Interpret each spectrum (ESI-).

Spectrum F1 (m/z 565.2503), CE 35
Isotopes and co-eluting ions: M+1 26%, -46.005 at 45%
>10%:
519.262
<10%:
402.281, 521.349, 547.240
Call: Formula candidates: C33H36F3N2OS-, score 0.48. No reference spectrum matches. Retention 38.0 min.

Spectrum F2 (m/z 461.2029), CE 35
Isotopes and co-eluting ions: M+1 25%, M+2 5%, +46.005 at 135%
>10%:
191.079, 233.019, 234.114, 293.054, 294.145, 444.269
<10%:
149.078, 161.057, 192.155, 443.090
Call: Ion formula probably C21H33O11-. Another ion of the same compound would help confirm this. Retention 38.0 min.

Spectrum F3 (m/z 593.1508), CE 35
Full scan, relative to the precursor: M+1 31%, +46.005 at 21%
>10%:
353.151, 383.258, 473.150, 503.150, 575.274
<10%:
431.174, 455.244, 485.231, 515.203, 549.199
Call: Ion formula probably C27H29O15-. This scan alone may not settle the call. Some main peaks are unassigned, so the spectrum may be mixed. Retention 38.0 min.

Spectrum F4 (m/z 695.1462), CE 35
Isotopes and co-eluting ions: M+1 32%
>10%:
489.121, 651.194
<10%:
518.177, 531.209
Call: Ion formula probably C30H31O19-. This scan alone may not settle the call. Some main peaks are unassigned, so the spectrum may be mixed. Retention 38.3 min.

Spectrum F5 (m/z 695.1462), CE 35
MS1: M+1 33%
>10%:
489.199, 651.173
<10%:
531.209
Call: Ion formula probably C30H31O19-. This scan alone may not settle the call. Some main peaks are unassigned, so the spectrum may be mixed. Retention 38.4 min.

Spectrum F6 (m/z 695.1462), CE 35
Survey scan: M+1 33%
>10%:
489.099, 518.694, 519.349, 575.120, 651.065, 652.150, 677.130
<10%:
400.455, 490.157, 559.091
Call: Ion formula probably C30H31O19-. This scan alone may not settle the call. Some main peaks are unassigned, so the spectrum may be mixed. Retention 38.4 min.

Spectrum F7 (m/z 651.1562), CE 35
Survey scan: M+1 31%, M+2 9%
>10%:
285.080, 447.234, 489.117 [C27H21O9-], 531.077 [C24H19O14-]
<10%:
327.077, 446.151
Call: Ion formula probably C29H31O17-. Estimated probability 0.65. Retention 38.4 min.

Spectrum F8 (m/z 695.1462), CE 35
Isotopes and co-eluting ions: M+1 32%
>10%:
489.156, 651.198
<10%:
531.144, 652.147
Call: Ion formula probably C30H31O19-. This scan alone may not settle the call. Some main peaks are unassigned, so the spectrum may be mixed. Retention 38.4 min.

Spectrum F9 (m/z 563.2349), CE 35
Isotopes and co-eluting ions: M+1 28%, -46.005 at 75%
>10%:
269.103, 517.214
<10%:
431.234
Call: The ion is C25H39O14-. This scan alone may not settle the call. Some main peaks are unassigned, so the spectrum may be mixed. Retention 38.5 min.

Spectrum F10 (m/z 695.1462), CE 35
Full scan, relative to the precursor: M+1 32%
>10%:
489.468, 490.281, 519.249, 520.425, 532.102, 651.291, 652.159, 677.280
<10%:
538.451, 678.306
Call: Ion formula probably C30H31O19-. Some main peaks are unassigned, so the spectrum may be mixed. Retention 38.5 min.

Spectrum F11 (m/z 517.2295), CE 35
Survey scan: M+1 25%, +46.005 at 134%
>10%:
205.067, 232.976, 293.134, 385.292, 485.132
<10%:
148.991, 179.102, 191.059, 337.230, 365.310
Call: Ion formula probably C24H37O12-. Another ion of the same compound would help confirm this. Some main peaks are unassigned, so the spectrum may be mixed. Retention 38.5 min.

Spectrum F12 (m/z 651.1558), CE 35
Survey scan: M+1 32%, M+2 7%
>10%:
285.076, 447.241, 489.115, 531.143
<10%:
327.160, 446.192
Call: Ion formula probably C29H31O17-. This scan alone may not settle the call. Retention 38.5 min.

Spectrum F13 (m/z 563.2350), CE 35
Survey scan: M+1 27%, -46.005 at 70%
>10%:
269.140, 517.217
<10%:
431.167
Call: The ion is C25H39O14-. This scan alone may not settle the call. Some main peaks are unassigned, so the spectrum may be mixed. Retention 38.7 min.

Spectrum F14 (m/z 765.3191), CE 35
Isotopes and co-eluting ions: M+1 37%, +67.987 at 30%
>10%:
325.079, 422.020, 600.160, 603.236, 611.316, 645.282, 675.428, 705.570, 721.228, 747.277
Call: Ion formula probably C34H53O19-. This scan alone may not settle the call. Some main peaks are unassigned, so the spectrum may be mixed. Retention 38.7 min.

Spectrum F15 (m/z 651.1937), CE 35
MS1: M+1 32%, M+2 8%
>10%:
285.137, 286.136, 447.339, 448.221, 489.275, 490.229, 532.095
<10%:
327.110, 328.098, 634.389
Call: Ion formula probably C30H35O16-. This scan alone may not settle the call. Some main peaks are unassigned, so the spectrum may be mixed. Retention 38.7 min.

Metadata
Listed for the study as a whole: Petroselinum crispum, blank sample
Mass spectrometer: LTQ-FT (Thermo Fisher Scientific)
Sample: tissue: shoot; cultivar: Paramount; treatment: greenhouse grown, 34S labeled; organism: Petroselinum crispum
Data set: LC-MS analysis of parsley
Accession: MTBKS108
